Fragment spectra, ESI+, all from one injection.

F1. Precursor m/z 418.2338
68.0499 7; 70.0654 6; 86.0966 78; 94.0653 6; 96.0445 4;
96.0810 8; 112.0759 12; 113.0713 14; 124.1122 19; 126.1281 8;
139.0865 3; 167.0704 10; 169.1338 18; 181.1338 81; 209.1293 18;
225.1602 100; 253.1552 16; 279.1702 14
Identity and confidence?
Formula candidates: C22H32N3O5+, score 0.66. The first would be C22H31N3O5 as [M+H]+. Assuming C22H32N3O5+: fragment formulas: 279.1702 C15H23N2O3+, 253.1552 C13H21N2O3+, 225.1602 C12H21N2O2+, 209.1293 C11H17N2O2+, 181.1338 C10H17N2O+, 169.1338 C9H17N2O+, 167.0704 C9H11O3+, 126.1281 C8H16N+, 124.1122 C8H14N+, 113.0713 C5H9N2O+, 112.0759 C6H10NO+, 96.0810 C6H10N+, 94.0653 C6H8N+, 86.0966 C5H12N+, 70.0654 C4H8N+, 68.0499 C4H6N+. Retention 4.3 min.

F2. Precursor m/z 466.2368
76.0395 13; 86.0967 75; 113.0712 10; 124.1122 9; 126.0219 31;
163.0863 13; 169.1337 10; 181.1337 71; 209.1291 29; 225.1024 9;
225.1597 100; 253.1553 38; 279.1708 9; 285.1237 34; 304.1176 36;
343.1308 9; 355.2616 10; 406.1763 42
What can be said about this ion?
Formula candidates: C23H36N3O5S+, score 0.20. Low-mass fragments fit 169.1337 C9H17N2O+, 124.1122 C8H14N+, 113.0712 C5H9N2O+, 86.0967 C5H12N+, 76.0395 C2H6NO2+. Possible markers: 86.0967 (leucine or isoleucine immonium). Retention 4.3 min.

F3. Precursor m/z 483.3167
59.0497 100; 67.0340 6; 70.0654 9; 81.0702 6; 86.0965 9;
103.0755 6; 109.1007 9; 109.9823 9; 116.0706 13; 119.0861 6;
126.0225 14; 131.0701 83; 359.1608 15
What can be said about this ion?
Ion formula probably C23H47O10+. Another ion of the same compound would help confirm this. (p = 0.73). Retention 4.3 min.
Assigned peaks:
59.0497 = C3H7O+
81.0702 = C6H9+
103.0755 = C5H11O2+
109.1007 = C8H13+
119.0861 = C9H11+
131.0701 = C6H11O3+

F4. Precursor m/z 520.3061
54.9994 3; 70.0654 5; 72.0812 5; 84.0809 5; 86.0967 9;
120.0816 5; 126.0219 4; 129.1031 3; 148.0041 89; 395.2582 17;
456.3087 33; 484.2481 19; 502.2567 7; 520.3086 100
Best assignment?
Ion C27H47NNaO5S+, likely [M+Na]+ of C27H47NO5S; structure open. (p = 0.81). Retention 4.3 min.
Possible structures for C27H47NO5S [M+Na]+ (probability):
CC1CCC2(C)C(C1)CC(O)C1C2CCC2(C)C(C(C)CCC(=O)NCCS(=O)(=O)O)CCC12: 0.08
CC(CCC(=O)NCCS(=O)(=O)O)C1CCC2C1(C)CCC1C3(C)CCCCC3CC(O)C12C: 0.07
COC1CCC2(C)C(CCC3C2CCC2(C)C(C(C)CCC(=O)NCCS(=O)(=O)O)CCC32)C1 (in silico): 0.07
CC(CCCC(=O)NCCS(=O)(=O)O)C1CCC2C3CCC4CC(O)CCC4(C)C3CCC12C (in silico): 0.04
CC(CC(C)C1CCC2C3CCC4CC(O)CCC4(C)C3CCC12C)C(=O)NCCS(=O)(=O)O: 0.04
something else: 0.70
Assigned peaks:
70.0654 = C4H8N+
72.0812 = C4H10N+
84.0809 = C5H10N+
86.0967 = C5H12N+
120.0816 = C8H10N+
126.0219 = C2H8NO3S+
395.2582 = C21H40NaO3S+
456.3087 = C26H43NNaO4+ loss of CH4OS
520.3086 = C27H47NNaO5S+ (precursor)

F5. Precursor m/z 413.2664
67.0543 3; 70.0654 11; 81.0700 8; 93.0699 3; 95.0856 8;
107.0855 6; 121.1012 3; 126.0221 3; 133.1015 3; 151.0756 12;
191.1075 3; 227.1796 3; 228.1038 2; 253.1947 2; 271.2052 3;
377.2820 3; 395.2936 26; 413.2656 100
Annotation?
Low-mass fragments fit 133.1015 C10H13+, 121.1012 C9H13+, 107.0855 C8H11+, 95.0856 C7H11+, 93.0699 C7H9+, 81.0700 C6H9+, 70.0654 C4H8N+, 67.0543 C5H7+. Possible markers: 70.0654 (proline immonium). Retention 4.3 min.

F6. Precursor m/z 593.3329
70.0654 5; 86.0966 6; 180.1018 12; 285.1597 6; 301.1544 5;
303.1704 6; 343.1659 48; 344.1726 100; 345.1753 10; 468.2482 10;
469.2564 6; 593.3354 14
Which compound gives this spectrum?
Ion C33H45N4O6+, likely [M+H]+ of C33H44N4O6; structure open. Class: Tetrapyrroles and derivatives. (p = 0.73). Retention 4.3 min.
Possible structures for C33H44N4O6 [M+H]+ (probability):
CCC1=C(C)C(Cc2[nH]c(C=C3N=C(CC4NC(=O)C(C)C4CC)C(C)=C3CCC(=O)O)c(CCC(=O)O)c2C)NC1=O (in silico): 0.16
something else: 0.84
Assigned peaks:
70.0654 = C4H8N+
86.0966 = C5H12N+
180.1018 = C10H14NO2+
285.1597 = C17H21N2O2+
301.1544 = C17H21N2O3+
303.1704 = C17H23N2O3+
343.1659 = C19H23N2O4+
344.1726 = C19H24N2O4+•
468.2482 = C26H34N3O5+
593.3354 = C33H45N4O6+ (precursor)

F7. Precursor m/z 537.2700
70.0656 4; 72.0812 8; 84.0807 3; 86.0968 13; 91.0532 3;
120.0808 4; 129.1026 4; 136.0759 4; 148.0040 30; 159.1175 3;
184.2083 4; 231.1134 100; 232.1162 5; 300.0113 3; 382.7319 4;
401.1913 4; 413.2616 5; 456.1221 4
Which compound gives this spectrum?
Low-mass fragments fit 86.0968 C5H12N+, 72.0812 C4H10N+. Retention 4.4 min.

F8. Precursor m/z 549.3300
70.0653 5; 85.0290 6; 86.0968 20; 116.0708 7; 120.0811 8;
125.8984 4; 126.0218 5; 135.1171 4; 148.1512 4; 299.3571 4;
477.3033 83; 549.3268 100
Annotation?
Low-mass fragments fit 120.0811 C8H10N+, 116.0708 C5H10NO2+, 86.0968 C5H12N+, 85.0290 C4H5O2+, 70.0653 C4H8N+. Possible markers: 86.0968 (leucine or isoleucine immonium). Retention 4.4 min.

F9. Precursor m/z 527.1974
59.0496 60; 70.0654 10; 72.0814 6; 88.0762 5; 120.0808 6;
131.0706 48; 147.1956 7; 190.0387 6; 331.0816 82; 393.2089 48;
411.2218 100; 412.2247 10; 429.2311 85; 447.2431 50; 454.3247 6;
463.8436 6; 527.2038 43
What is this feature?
Low-mass fragments fit 131.0706 C6H11O3+, 120.0808 C8H10N+, 88.0762 C4H10NO+, 72.0814 C4H10N+, 70.0654 C4H8N+, 59.0496 C3H7O+. Retention 4.4 min.

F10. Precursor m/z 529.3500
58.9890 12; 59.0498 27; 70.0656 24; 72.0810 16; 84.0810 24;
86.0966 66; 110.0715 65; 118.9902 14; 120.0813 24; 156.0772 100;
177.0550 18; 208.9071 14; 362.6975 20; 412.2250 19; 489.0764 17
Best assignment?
Low-mass fragments fit 156.0772 C6H10N3O2+, 120.0813 C8H10N+, 110.0715 C5H8N3+, 86.0966 C5H12N+, 84.0810 C5H10N+, 72.0810 C4H10N+, 70.0656 C4H8N+, 59.0498 C3H7O+. Possible markers: 120.0813 (phenylalanine immonium), 110.0715 (histidine immonium), 86.0966 (leucine or isoleucine immonium). Retention 4.4 min.

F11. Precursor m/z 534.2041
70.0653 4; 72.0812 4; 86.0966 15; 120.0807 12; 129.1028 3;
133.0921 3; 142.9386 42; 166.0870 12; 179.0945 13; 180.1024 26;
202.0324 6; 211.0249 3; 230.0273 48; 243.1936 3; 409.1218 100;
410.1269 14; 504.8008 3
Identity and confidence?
Low-mass fragments fit 166.0870 C9H12NO2+, 120.0807 C8H10N+, 86.0966 C5H12N+. Possible markers: 86.0966 (leucine or isoleucine immonium). Retention 4.4 min.

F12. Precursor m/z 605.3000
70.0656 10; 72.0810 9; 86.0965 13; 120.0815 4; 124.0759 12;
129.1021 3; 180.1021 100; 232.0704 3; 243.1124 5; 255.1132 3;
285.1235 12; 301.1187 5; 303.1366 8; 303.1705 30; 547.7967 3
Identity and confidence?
Ion C33H41N4O7+, likely [M+H]+ of C33H40N4O7; structure open. (p = 0.87). Retention 4.4 min.
Assigned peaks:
70.0656 = C4H8N+
72.0810 = C4H10N+
86.0965 = C5H12N+
124.0759 = C7H10NO+
180.1021 = C10H14NO2+
243.1124 = C14H15N2O2+
285.1235 = C16H17N2O3+
301.1187 = C16H17N2O4+
303.1705 = C17H23N2O3+

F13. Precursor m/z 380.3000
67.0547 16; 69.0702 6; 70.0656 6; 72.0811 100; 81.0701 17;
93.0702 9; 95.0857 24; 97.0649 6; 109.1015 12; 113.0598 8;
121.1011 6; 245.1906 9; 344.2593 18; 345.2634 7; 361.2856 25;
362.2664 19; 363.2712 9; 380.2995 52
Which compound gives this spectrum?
Ion formula probably C22H39N2O3+. What was isolated is the M+1 isotope of that ion. (p = 0.77). Retention 4.4 min.

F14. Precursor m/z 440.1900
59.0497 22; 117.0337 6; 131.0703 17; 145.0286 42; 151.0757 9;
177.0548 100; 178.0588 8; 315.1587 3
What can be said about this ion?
Formula candidates: C21H30NO9+, score 0.11. Low-mass fragments fit 131.0703 C6H11O3+, 59.0497 C3H7O+. Retention 4.4 min.

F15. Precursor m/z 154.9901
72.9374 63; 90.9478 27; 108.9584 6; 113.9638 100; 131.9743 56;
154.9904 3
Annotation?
Likely inorganic or metal-containing ion. (p = 0.80). Retention 4.4 min.

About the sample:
Organism: Mus musculus
Instrument: Q Exactive
Preparation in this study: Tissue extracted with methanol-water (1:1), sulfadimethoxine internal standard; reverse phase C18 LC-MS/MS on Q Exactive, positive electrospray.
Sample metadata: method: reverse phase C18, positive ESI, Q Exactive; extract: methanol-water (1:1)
Title: ABX 3D Mouse Plates 1-16
MassIVE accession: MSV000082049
